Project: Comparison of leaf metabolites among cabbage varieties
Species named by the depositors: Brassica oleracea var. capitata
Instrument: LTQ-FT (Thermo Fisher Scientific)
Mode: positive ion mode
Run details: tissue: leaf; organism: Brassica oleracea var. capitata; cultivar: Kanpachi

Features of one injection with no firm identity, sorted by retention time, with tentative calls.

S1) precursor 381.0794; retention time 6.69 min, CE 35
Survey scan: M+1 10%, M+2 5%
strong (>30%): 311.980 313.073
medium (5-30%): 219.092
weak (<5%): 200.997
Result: Reads as inorganic or metal-containing ion. A better scan would help confirm this.

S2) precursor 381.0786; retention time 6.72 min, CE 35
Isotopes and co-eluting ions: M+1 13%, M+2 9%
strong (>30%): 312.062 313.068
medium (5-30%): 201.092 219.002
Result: Reads as inorganic or metal-containing ion. A better scan would help confirm this.

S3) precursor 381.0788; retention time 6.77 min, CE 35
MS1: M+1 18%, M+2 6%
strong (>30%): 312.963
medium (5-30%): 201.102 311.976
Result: Reads as inorganic or metal-containing ion.

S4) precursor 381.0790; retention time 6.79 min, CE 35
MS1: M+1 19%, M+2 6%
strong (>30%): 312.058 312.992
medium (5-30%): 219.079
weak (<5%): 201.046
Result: Reads as inorganic or metal-containing ion. A better scan would help confirm this.

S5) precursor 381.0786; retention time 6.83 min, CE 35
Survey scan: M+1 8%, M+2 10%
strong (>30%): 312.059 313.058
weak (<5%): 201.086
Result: Reads as inorganic or metal-containing ion. A better scan would help confirm this.

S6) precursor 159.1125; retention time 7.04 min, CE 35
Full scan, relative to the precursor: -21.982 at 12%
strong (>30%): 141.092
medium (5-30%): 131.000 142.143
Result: Ion formula C7H15N2O2+; adduct and structure open. A better scan would help confirm this. Much of the strong signal is not assigned to this ion.

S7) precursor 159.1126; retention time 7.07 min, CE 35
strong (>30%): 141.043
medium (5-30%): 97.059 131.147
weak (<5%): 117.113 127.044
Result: Ion formula C7H15N2O2+; adduct and structure open. A better scan would help confirm this. Much of the strong signal is not assigned to this ion.

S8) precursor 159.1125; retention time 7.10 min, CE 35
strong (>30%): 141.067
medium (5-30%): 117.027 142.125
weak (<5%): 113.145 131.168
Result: Ion formula C7H15N2O2+; adduct and structure open. A better scan would help confirm this. Much of the strong signal is not assigned to this ion.
